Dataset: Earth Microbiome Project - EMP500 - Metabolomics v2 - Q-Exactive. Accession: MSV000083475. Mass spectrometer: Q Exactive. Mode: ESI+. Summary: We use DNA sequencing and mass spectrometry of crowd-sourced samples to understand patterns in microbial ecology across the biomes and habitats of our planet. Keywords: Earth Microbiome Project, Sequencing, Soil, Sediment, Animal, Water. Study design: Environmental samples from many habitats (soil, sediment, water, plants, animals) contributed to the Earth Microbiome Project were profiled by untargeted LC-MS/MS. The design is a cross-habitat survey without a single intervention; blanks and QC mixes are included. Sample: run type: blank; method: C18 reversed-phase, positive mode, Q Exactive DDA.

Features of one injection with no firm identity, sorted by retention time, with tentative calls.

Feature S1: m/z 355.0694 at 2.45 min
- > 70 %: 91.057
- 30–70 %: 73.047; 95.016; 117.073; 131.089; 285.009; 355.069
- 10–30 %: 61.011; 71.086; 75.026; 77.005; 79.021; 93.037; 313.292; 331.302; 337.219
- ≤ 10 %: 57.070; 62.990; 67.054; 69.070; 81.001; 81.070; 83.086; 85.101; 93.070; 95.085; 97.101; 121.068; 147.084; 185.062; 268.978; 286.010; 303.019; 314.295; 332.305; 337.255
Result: Reads as siloxane background ion. A better scan would help confirm this.

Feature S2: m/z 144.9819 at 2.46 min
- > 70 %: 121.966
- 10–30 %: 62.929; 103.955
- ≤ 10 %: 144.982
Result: Reads as inorganic or metal-containing ion.

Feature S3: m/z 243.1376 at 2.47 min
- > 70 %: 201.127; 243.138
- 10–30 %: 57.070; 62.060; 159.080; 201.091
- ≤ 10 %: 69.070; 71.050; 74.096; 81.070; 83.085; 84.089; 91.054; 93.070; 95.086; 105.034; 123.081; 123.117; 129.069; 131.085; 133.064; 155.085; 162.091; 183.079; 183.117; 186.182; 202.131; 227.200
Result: Likely formula C16H18O2 ([M+H]+, ion C16H19O2+).
Annotated peaks: 57.070: C4H9+ (C12H10O2 lost); 69.070: C5H9+ (C11H10O2 lost); 71.050: C4H7O+ (C12H12O lost); 81.070: C6H9+ (C10H10O2 lost); 91.054: C7H7+ (C9H12O2 lost); 93.070: C7H9+ (C9H10O2 lost); 95.086: C7H11+ (C9H8O2 lost); 123.081: C8H11O+ (C8H8O lost); 129.069: C10H9+ (C6H10O2 lost); 131.085: C10H11+ (C6H8O2 lost); 133.064: C9H9O+ (C7H10O lost); 155.085: C12H11+ (C4H8O2 lost); 159.080: C11H11O+ (C5H8O lost); 201.091: C13H13O2+ (C3H6 lost); 201.127: C14H17O+ (C2H2O lost); 243.138: C16H19O2+ precursor

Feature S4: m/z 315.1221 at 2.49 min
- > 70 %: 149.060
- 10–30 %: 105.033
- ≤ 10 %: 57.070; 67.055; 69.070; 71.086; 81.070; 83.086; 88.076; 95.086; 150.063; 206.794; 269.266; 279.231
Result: Likely Diethylene glycol dibenzoate, O=C(OCCOCCOC(=O)c1ccccc1)c1ccccc1 (C18H18O5, [M+H]+).
Annotated peaks: 57.070: C4H9+; 81.070: C6H9+; 105.033: C7H5O+ benzoyl; 149.060: C9H9O2+ (piece *CCOC(=O)c1ccccc1)
Ranked candidates for C18H18O5 [M+H]+: Diethylene glycol dibenzoate, O=C(OCCOCCOC(=O)c1ccccc1)c1ccccc1 (0.82); something else (0.18)

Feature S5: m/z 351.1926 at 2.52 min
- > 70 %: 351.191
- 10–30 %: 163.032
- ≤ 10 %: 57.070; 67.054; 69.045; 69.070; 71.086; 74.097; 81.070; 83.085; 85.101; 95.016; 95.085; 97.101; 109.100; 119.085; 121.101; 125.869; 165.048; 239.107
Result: Ion formula probably C19H23N6O+. This spectrum alone may not be enough to confirm it.
Annotated peaks: 57.070: C4H9+; 67.054: C5H7+; 69.045: C3H5N2+; 69.070: C5H9+; 71.086: C5H11+; 74.097: C4H12N+; 81.070: C6H9+; 83.085: C6H11+; 85.101: C6H13+; 95.085: C7H11+; 97.101: C7H13+; 109.100: C8H13+; 119.085: C9H11+; 121.101: C9H13+; 351.191: C19H23N6O+ precursor

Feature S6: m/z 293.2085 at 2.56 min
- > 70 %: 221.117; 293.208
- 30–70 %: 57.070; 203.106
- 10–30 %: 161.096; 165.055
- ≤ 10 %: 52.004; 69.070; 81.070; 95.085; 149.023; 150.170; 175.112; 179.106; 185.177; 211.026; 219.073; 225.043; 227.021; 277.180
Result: Ion formula probably C16H30NaO3+. Another ion of the same compound would help confirm this.

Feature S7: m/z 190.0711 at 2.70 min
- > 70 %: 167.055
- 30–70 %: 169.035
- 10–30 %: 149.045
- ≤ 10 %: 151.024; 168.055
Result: Reads as siloxane background ion.

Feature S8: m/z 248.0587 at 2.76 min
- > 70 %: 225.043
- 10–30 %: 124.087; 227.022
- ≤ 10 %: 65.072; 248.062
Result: Reads as siloxane background ion.

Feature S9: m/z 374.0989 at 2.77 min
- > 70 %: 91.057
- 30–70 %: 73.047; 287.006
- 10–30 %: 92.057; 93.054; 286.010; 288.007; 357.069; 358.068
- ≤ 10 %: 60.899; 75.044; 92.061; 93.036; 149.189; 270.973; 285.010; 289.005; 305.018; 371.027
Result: Small ions: 93.054 C3H9O3+, 75.044 C3H7O2+. Formula: undetermined. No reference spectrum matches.

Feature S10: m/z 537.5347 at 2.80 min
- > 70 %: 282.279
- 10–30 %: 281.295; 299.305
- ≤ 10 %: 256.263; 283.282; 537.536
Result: Tentatively N-[2-(hexadecanoylamino)ethyl]hexadecanamide, CCCCCCCCCCCCCCCC(=O)NCCNC(=O)CCCCCCCCCCCCCCC or a related isomer (C34H68N2O2, [M+H]+). Class: Fatty Acyls.
Annotated peaks: 281.295: C18H37N2+; 282.279: C18H36NO+; 299.305: C18H39N2O+; 537.536: C34H69N2O2+ precursor
Ranked candidates for C34H68N2O2 [M+H]+: N-[2-(hexadecanoylamino)ethyl]hexadecanamide, CCCCCCCCCCCCCCCC(=O)NCCNC(=O)CCCCCCCCCCCCCCC (0.68); something else (0.32)

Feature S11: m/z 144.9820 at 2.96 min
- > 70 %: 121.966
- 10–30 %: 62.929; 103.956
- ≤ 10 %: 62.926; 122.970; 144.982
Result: Reads as inorganic or metal-containing ion. A better scan would help confirm this.

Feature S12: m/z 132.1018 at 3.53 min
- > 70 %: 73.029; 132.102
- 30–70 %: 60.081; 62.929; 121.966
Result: Likely formula C6H14NO2 ([M]+, ion C6H14NO2+). Class: Organonitrogen compounds.
Annotated peaks: 60.081: C3H10N+ (C3H4O2 lost); 73.029: C3H5O2+ (C3H9N lost); 132.102: C6H14NO2+ precursor
Ranked candidates: 2-formyloxyethyl(trimethyl)azanium, C[N+](C)(C)CCOC=O as [M]+ (0.28); Beta-alanine betaine, C[N+](C)(C)CCC(=O)[O-] as [M+H]+ (0.11); something else (0.61)

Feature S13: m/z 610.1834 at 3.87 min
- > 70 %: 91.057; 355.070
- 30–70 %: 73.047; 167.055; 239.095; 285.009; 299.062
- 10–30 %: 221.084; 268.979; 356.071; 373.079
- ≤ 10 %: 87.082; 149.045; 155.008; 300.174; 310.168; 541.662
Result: Reads as siloxane background ion.

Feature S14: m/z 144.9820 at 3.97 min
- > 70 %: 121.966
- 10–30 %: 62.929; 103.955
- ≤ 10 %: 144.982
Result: Reads as inorganic or metal-containing ion.

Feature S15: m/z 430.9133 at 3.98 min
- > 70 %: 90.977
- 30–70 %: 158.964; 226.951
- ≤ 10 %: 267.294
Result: Probably not a sample metabolite as such: salt cluster ion, C6H6O12Na7+.

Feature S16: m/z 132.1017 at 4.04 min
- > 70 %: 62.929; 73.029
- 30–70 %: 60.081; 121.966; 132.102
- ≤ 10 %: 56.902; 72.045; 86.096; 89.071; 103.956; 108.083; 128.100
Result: Likely formula C6H14NO2 ([M]+, ion C6H14NO2+). Class: Organonitrogen compounds.
Annotated peaks: 60.081: C3H10N+ (C3H4O2 lost); 73.029: C3H5O2+ (C3H9N lost); 132.102: C6H14NO2+ precursor
Ranked candidates: 2-formyloxyethyl(trimethyl)azanium, C[N+](C)(C)CCOC=O as [M]+ (0.28); Beta-alanine betaine, C[N+](C)(C)CCC(=O)[O-] as [M+H]+ (0.11); something else (0.61)
